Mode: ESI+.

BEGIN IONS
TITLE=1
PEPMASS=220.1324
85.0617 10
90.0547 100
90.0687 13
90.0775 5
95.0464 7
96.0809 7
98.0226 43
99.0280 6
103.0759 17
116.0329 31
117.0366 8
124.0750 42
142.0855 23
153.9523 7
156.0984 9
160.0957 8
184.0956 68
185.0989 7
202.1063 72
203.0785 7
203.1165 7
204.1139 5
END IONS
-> Precursor loses C6H6 to 142.0855. By mass alone: 90.0547 C3H8NO2+. No confident formula. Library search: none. Retention 5.6 min.

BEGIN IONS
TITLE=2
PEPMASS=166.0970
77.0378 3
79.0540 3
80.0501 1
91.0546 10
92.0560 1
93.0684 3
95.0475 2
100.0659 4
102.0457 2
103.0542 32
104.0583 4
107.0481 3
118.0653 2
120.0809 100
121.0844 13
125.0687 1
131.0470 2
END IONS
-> Ion formula probably C8H12N3O+. This scan alone may not settle the call. Retention 4.8 min.

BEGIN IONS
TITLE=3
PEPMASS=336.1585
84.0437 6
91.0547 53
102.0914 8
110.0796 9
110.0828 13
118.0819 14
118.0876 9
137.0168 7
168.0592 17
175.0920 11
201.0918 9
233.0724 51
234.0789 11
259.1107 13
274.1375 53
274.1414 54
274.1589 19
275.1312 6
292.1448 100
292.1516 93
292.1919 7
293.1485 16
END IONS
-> By mass alone: 118.0876 C5H12NO2+. No confident formula. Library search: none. Retention 5.7 min.

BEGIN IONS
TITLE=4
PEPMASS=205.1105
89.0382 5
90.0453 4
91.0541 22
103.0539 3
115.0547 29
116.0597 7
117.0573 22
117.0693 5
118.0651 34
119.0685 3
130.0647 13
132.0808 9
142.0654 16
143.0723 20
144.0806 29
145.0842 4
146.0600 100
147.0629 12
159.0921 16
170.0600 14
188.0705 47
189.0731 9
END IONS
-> Likely calcium adduct ion: CaC6H19N3O2+. Retention 6.1 min.

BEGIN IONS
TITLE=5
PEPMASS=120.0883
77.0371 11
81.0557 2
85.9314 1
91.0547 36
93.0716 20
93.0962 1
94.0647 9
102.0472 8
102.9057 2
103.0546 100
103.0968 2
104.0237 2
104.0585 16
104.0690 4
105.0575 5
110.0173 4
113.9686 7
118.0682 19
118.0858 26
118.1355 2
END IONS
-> No confident formula. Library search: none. Retention 4.8 min.

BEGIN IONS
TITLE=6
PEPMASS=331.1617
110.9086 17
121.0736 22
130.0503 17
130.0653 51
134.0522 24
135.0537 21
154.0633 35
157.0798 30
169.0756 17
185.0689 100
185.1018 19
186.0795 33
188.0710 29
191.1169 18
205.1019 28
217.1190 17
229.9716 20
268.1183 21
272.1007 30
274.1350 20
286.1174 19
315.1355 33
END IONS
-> Precursor loses C6H10O4 to 185.1018. No confident formula. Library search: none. Retention 6.7 min.

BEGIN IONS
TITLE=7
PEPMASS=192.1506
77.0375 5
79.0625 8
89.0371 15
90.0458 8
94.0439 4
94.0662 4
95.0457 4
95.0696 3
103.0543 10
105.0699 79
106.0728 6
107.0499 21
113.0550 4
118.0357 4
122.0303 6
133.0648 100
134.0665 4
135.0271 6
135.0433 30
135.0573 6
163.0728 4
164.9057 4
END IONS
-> Ranked ion formulas (unconfirmed): C11H18N3+, score 0.21. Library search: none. Retention 5.5 min.

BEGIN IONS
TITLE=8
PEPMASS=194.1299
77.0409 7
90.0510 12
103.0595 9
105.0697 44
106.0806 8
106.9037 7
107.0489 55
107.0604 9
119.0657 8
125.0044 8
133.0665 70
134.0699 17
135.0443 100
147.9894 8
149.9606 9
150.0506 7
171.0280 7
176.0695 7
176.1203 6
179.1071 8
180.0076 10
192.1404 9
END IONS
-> Ion formula probably C10H16N3O+. This spectrum alone may not be enough to confirm it. Retention 6.4 min.
Possible structures for C10H15N3O [M+H]+ (probability): Guanoxyfen, N=C(N)NCCCOc1ccccc1, p=0.28 | N-[2-(1H-imidazol-5-yl)ethyl]-3-methylbut-2-enamide, CC(C)=CC(=O)NCCc1cnc[nH]1, p=0.06 | none of these, p=0.66
Annotated peaks: 105.0697 C8H9+ loss of C2H7N3O | 107.0489 C7H7O+ loss of C3H9N3 | 107.0604 C6H7N2+ loss of C4H9NO | 133.0665 C9H9O+ loss of CH7N3 | 176.1203 C10H14N3+ loss of H2O

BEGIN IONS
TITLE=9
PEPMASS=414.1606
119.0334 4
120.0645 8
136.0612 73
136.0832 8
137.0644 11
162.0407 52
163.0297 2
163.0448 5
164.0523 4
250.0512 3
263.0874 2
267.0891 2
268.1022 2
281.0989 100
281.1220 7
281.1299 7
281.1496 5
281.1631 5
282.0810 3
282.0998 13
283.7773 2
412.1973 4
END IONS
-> By mass alone: 120.0645 C4H10NO3+. Ranked ion formulas (unconfirmed): C19H28NO7S+, score 0.19. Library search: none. Retention 6.5 min.

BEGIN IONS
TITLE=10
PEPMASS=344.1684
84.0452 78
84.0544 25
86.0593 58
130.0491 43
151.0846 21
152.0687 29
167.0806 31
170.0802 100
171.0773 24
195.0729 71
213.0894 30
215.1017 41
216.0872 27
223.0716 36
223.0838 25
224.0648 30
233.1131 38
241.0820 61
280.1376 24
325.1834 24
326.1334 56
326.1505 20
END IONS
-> By mass alone: 86.0593 C4H8NO+, 84.0452 C4H6NO+. Often a marker: 84.0452 (glutamate or glutamine fragment); isomers are possible. No confident formula. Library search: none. Retention 5.3 min.

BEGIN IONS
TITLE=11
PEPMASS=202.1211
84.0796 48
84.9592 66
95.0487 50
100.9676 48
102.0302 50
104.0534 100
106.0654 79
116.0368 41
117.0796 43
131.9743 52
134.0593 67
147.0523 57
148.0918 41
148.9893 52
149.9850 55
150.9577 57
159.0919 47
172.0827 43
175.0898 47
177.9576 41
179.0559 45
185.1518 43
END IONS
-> By mass alone: 84.0796 C5H10N+. Often a marker: 84.0796 (lysine or pipecolate immonium); isomers are possible. No confident formula. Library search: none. Retention 5.7 min.

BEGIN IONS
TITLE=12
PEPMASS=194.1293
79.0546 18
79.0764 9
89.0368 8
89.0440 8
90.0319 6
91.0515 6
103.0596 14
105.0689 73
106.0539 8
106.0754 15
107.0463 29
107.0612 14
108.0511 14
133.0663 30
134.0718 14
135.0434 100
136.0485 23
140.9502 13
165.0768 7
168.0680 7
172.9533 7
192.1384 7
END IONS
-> Ion formula probably C10H16N3O+. This scan alone may not settle the call. Retention 5.1 min.

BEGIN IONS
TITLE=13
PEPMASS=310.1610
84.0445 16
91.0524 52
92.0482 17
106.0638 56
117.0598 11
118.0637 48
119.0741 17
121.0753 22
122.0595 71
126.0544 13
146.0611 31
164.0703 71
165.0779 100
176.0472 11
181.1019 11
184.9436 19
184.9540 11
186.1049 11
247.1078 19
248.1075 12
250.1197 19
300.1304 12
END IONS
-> No confident formula. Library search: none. Retention 5.7 min.

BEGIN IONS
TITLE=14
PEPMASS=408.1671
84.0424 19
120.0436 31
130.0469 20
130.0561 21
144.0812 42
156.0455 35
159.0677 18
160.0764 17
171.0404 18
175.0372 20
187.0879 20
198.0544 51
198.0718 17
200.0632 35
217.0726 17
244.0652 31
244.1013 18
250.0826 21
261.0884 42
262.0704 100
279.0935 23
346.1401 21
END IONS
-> No confident formula. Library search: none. Retention 5.7 min.

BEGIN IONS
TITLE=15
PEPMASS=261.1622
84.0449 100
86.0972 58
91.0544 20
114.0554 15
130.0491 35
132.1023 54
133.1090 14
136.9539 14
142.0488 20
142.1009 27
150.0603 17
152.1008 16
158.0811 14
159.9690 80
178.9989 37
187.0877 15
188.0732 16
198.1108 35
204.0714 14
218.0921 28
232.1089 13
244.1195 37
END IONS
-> Ion formula probably C15H21N2O2+. This scan alone may not settle the call. Retention 6.3 min.

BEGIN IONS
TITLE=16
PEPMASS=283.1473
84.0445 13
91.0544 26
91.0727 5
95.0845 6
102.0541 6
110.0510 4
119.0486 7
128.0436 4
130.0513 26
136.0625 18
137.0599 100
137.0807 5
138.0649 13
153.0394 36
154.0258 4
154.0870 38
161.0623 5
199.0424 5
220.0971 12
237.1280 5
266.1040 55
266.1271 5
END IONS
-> Likely formula C17H18N2O2 ([M+H]+, ion C17H19N2O2+). Retention 5.2 min.
Possible structures for C17H18N2O2 [M+H]+ (probability): Oc1ccc(CCNCc2c[nH]c3ccccc23)cc1O, p=0.10 | none of these, p=0.90
Annotated peaks: 84.0445 C4H6NO+ loss of C13H13NO | 91.0544 C7H7+ loss of C10H12N2O2 | 95.0845 C7H11+ loss of C10H8N2O2 | 102.0541 C4H8NO2+ loss of C13H11N | 119.0486 C8H7O+ loss of C9H12N2O | 137.0599 C8H9O2+ loss of C9H10N2 | 154.0870 C8H12NO2+ loss of C9H7N

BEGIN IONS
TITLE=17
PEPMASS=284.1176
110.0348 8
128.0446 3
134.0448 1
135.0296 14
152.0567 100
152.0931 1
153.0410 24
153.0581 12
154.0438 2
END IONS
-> No confident formula. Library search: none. Retention 4.6 min.

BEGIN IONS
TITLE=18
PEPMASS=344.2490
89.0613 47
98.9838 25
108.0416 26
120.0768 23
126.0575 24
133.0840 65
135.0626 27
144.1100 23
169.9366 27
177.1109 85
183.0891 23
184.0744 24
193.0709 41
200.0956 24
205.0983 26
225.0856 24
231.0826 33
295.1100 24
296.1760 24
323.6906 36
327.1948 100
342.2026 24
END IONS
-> Ion formula probably C18H34NO5+. This spectrum alone may not be enough to confirm it. Some main peaks are unassigned, so the spectrum may be mixed. Retention 7.0 min.

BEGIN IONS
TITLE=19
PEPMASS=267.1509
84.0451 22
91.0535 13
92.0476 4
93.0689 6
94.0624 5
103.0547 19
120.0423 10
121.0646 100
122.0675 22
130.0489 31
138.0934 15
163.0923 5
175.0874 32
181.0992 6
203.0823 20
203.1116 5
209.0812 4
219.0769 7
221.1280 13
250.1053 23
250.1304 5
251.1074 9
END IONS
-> By mass alone: 138.0934 C8H12NO+, 84.0451 C4H6NO+. Often a marker: 84.0451 (glutamate or glutamine fragment); isomers are possible. No confident formula. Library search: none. Retention 5.8 min.

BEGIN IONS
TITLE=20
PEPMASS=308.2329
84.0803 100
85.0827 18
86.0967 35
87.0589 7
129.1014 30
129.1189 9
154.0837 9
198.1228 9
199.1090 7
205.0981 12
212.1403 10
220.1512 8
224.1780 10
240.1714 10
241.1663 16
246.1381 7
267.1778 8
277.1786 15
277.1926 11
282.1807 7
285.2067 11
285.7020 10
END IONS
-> By mass alone: 86.0967 C5H12N+, 84.0803 C5H10N+. Often a marker: 86.0967 (leucine or isoleucine immonium), 84.0803 (lysine or pipecolate immonium); isomers are possible. No confident formula. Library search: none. Retention 6.1 min.

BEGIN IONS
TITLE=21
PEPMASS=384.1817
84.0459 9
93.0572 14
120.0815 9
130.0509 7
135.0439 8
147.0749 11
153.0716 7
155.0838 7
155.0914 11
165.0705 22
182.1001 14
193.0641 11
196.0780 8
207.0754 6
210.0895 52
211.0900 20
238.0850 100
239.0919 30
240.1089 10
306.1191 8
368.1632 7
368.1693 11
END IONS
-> By mass alone: 147.0749 C5H11N2O3+, 84.0459 C4H6NO+. No confident formula. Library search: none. Retention 7.4 min.

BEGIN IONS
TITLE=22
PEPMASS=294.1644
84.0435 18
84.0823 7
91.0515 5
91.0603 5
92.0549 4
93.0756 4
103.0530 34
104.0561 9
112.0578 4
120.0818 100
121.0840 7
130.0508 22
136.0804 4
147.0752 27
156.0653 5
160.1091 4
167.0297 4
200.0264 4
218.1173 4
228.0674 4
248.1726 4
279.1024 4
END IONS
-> Ion formula probably C18H20N3O+. This scan alone may not settle the call. Retention 5.0 min.
Annotated peaks: 84.0435 C4H6NO+ | 84.0823 C5H10N+ | 103.0530 C8H7+ loss of C10H13N3O | 120.0818 C8H10N+ loss of C10H10N2O
